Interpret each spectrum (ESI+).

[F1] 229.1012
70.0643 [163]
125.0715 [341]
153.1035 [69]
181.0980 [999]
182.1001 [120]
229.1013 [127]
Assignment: Precursor loses CH4S to 181.0980. [M+H]+ of C10H16N2O2S; a weak lead is cyclo(methionylpropyl), CSCCC1NC(=O)C2CCCN2C1=O or something close to it. tR 115 s.
Possible structures for C10H16N2O2S [M+H]+ (probability): 0.60 cyclo(methionylpropyl), CSCCC1NC(=O)C2CCCN2C1=O; 0.40 none of these

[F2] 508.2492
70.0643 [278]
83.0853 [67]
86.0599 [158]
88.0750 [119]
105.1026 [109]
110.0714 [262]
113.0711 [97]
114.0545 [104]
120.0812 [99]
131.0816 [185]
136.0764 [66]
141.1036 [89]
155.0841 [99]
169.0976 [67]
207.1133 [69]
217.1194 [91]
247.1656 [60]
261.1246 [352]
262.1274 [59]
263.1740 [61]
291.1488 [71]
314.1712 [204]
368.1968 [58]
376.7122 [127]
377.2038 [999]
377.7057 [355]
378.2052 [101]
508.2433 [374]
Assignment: Ion formula probably C22H34N7O7+. A better scan would help confirm this. tR 120 s.

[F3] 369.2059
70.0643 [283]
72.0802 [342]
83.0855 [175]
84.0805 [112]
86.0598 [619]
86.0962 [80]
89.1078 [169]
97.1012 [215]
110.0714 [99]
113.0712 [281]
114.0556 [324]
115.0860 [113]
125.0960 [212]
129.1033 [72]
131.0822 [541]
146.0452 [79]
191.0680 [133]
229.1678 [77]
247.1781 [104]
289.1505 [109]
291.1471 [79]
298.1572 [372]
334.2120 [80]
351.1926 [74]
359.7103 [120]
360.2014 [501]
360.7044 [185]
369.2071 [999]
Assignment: Small ions: 131.0822 C5H11N2O2+, 114.0556 C5H8NO2+, 113.0712 C5H9N2O+, 97.1012 C7H13+, 89.1078 C4H13N2+, 86.0598 C4H8NO+, 84.0805 C5H10N+, 83.0855 C6H11+. tR 116 s.

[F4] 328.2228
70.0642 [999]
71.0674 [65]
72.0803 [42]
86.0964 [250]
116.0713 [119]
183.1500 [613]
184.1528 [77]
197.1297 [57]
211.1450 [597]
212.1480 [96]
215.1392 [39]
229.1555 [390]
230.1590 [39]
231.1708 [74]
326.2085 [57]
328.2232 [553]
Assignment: The ion is C16H30N3O4+. tR 116 s.

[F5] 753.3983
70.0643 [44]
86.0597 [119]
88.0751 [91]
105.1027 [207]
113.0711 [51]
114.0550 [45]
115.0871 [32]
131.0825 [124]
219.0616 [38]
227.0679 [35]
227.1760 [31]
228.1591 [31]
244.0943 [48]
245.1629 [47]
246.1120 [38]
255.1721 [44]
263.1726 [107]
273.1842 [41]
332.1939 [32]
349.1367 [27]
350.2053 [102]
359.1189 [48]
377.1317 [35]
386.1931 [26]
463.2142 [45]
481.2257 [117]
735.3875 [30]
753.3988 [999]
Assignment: Precursor loses H2O to 735.3875. Small ions: 115.0871 C5H11N2O+, 114.0550 C5H8NO2+, 113.0711 C5H9N2O+, 105.1027 C4H13N2O+, 86.0597 C4H8NO+. tR 120 s.

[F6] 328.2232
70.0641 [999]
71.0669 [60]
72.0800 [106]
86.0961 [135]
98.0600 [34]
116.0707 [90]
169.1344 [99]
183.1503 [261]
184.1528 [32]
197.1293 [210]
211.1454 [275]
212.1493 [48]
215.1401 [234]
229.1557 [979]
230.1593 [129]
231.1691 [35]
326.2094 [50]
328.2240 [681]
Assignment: The ion is C16H30N3O4+. tR 118 s.

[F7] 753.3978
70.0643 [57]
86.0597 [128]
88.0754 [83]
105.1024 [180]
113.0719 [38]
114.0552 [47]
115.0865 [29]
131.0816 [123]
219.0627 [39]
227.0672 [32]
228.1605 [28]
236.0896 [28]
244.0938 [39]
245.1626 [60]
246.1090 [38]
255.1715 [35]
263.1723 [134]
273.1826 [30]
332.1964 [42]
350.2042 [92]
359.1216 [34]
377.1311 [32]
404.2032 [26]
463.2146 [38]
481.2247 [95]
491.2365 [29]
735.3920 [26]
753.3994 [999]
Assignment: Small ions: 131.0816 C5H11N2O2+, 115.0865 C5H11N2O+, 114.0552 C5H8NO2+, 113.0719 C5H9N2O+, 105.1024 C4H13N2O+, 88.0754 C4H10NO+, 86.0597 C4H8NO+. tR 118 s.

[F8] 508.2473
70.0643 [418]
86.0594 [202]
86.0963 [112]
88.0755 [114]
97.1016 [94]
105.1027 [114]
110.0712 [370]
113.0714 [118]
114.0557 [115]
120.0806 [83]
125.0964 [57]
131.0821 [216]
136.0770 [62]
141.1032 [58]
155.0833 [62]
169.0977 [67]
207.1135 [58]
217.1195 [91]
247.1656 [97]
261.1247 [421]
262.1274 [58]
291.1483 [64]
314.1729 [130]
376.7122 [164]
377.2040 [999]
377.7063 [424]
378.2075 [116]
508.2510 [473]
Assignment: Small ions: 131.0821 C5H11N2O2+, 114.0557 C5H8NO2+, 113.0714 C5H9N2O+, 110.0712 C5H8N3+, 105.1027 C4H13N2O+, 97.1016 C7H13+, 88.0755 C4H10NO+, 86.0963 C5H12N+. tR 119 s.

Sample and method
Source: Burkholderia
Acquired on: impact
Time: 48 h
Extract: solid-phase extraction
Strain: Burkholderia thailandensis E264
Medium: LB
Data set: Burkholderia trimethoprim LB
